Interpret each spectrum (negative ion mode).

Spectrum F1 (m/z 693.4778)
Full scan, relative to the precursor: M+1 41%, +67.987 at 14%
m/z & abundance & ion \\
404.326 & 130 & C24H42N3O2- \\
418.341 & 102 & C25H44N3O2- \\
422.337 & 152 & C24H44N3O3- \\
436.352 & 145 & C25H46N3O3- \\
452.347 & 72 & C25H46N3O4- \\
647.472 & 999 & C36H63N4O6- (loss of CH2O2) \\
647.526 & 57 &  \\
Assignment: Ion formula probably C37H65N4O8-. Confidence 0.62. Retention 3.0 min. Energy setting: 35.

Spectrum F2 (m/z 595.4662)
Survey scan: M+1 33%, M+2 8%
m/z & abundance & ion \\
130.086 & 462 & C6H12NO2- \\
142.050 & 35 & C6H8NO3- \\
187.144 & 83 & C9H19N2O2- \\
229.154 & 49 & C11H21N2O3- \\
231.134 & 65 & C10H19N2O4- \\
254.915 & 34 &  \\
266.312 & 36 &  \\
273.144 & 98 & C12H21N2O5- \\
276.202 & 35 &  \\
313.078 & 39 &  \\
322.901 & 33 &  \\
391.060 & 33 &  \\
425.447 & 33 & C27H57N2O- \\
527.405 & 105 & C29H55N2O6- (loss of C5H8) \\
569.603 & 35 &  \\
577.459 & 43 & C34H61N2O5- (loss of H2O) \\
588.632 & 36 &  \\
595.466 & 999 & C34H63N2O6- precursor \\
Assignment: C34H63N2O6-; most likely C34H64N2O6 as [M-H]-. No structure assigned. Confidence 0.70. Retention 3.0 min. Energy setting: 35.

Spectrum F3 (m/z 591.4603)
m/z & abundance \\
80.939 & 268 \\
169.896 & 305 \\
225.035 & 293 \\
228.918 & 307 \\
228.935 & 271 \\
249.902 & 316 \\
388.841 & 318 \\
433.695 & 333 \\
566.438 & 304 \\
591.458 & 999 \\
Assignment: Ion formula C36H63O6-; adduct and structure open. This scan alone may not settle the call. Some main peaks are unassigned, so the spectrum may be mixed. Retention 3.0 min. Energy setting: 35.

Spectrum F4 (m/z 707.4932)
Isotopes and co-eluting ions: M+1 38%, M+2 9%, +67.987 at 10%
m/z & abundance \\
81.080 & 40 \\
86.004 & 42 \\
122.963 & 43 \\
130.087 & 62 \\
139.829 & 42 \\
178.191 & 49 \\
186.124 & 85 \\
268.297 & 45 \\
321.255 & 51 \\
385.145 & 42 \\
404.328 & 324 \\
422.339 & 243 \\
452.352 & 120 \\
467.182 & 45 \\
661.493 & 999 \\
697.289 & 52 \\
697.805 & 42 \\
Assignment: Tentative formulas, best first: C36H72N2O9P- 0.10. Retention 3.0 min. Energy setting: 35.

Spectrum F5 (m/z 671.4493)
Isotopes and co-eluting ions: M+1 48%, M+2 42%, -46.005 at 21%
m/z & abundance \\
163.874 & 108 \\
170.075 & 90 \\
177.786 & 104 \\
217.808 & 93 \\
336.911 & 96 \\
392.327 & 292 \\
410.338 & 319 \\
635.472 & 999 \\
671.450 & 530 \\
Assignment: Ion formula probably C38H62F3O6-. This ion alone may not settle the call. Some main peaks are unassigned, so the spectrum may be mixed. Retention 3.0 min. Energy setting: 35.

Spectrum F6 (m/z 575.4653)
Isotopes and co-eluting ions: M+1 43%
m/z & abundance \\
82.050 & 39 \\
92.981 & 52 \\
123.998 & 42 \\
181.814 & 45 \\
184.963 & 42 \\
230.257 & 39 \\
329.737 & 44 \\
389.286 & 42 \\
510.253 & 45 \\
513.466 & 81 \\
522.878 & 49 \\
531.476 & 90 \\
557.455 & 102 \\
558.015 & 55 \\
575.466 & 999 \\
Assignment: Ion formula probably C36H63O5-. This scan alone may not settle the call. Retention 3.0 min. Energy setting: 35.

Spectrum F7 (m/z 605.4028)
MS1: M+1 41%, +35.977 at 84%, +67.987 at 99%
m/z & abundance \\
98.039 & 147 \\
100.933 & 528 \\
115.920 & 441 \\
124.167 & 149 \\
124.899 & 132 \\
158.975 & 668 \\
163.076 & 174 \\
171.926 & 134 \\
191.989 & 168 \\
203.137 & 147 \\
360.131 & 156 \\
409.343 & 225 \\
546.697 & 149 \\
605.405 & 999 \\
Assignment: Ion formula probably C35H57O8-. This scan alone may not settle the call. Some main peaks are unassigned, so the spectrum may be mixed. Retention 3.0 min. Energy setting: 35.

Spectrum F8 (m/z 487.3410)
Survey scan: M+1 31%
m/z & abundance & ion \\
87.092 & 225 &  \\
97.027 & 229 &  \\
112.985 & 253 &  \\
149.060 & 770 & C9H9O2- \\
159.074 & 236 &  \\
172.990 & 226 &  \\
177.055 & 667 & C10H9O3- \\
224.158 & 277 &  \\
234.035 & 240 &  \\
241.758 & 223 &  \\
400.333 & 436 &  \\
415.355 & 765 & C28H47O2- (loss of C2O3) \\
419.353 & 281 &  \\
443.350 & 300 & C29H47O3- (loss of CO2) \\
443.436 & 367 &  \\
487.341 & 999 & C30H47O5- precursor \\
Assignment: C30H47O5-; most likely C30H48O5 as [M-H]-. No structure assigned. This scan alone may not settle the call. Confidence 0.92. Retention 3.0 min. Energy setting: 35.

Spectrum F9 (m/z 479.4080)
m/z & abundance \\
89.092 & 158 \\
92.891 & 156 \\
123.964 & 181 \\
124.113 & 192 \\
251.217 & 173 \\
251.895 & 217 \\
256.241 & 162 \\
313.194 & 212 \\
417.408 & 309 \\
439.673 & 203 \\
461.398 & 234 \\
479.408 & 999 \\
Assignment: Ion formula probably C30H55O4-. This scan alone may not settle the call. The spectrum may be mixed. Retention 3.0 min. Energy setting: 35.

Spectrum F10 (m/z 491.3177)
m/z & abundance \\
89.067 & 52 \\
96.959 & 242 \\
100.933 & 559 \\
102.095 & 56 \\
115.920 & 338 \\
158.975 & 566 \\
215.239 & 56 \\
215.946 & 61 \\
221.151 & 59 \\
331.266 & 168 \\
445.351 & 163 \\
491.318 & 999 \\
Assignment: Ion formula probably C29H47O4S-. This ion alone may not settle the call. The spectrum may be mixed. Retention 3.0 min. Energy setting: 35.

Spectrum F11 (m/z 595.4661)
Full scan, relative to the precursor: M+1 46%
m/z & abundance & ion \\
84.932 & 55 &  \\
130.087 & 471 & C6H12NO2- \\
142.050 & 89 & C6H8NO3- \\
152.937 & 47 &  \\
169.133 & 45 & C9H17N2O- \\
187.144 & 88 & C9H19N2O2- \\
199.865 & 48 &  \\
273.144 & 67 & C12H21N2O5- \\
513.426 & 52 &  \\
527.406 & 235 & C29H55N2O6- (loss of C5H8) \\
595.468 & 999 & C34H63N2O6- precursor \\
Assignment: C34H63N2O6-; most likely C34H64N2O6 as [M-H]-. No structure assigned. Confidence 0.71. Retention 3.0 min. Energy setting: 35.

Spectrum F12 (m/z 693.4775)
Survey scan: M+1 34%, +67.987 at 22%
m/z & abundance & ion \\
157.196 & 119 & C11H25- \\
168.113 & 160 & C8H14N3O- \\
233.142 & 124 &  \\
308.072 & 109 &  \\
418.341 & 306 & C25H44N3O2- \\
436.355 & 128 &  \\
647.472 & 999 & C36H63N4O6- (loss of CH2O2) \\
669.461 & 127 &  \\
Assignment: Ion formula probably C37H65N4O8-. Confidence 0.62. Retention 3.0 min. Energy setting: 35.

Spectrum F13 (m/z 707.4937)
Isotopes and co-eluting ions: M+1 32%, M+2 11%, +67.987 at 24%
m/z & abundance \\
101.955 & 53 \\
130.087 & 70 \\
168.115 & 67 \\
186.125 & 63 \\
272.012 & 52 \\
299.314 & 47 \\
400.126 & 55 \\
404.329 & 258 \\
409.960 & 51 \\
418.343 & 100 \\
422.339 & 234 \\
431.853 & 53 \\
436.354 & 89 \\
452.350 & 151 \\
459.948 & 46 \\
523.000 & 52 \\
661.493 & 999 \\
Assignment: Not annotated. Retention 3.1 min. Energy setting: 35.

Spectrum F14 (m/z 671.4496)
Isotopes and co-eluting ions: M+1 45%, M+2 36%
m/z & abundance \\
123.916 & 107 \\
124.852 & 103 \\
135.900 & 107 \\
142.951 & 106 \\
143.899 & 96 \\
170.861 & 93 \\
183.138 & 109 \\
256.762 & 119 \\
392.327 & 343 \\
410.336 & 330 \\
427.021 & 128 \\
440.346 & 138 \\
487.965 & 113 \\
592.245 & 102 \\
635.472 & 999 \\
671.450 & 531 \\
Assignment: Ion formula probably C38H62F3O6-. This ion alone may not settle the call. Some main peaks are unassigned, so the spectrum may be mixed. Retention 3.1 min. Energy setting: 35.

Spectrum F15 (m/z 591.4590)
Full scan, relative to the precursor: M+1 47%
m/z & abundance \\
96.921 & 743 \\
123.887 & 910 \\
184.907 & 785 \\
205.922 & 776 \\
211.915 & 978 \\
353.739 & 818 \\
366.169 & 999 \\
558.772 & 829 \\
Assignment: Ion formula probably C36H63O6-. This scan alone may not settle the call. Some main peaks are unassigned, so the spectrum may be mixed. Retention 3.1 min. Energy setting: 35.

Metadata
Organism or sample type: Homo sapiens
Mass spectrometer: Obitrap ID-X Tribrid
Study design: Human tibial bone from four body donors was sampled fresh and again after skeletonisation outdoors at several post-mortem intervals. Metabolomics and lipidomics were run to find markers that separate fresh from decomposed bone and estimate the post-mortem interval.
Decomposition stage: Skeletonised
Time: 219 days post-mortem
Clinical group: deceased body donor
Method: HILIC, negative ESI, metabolomics
Material: tibial bone
Project: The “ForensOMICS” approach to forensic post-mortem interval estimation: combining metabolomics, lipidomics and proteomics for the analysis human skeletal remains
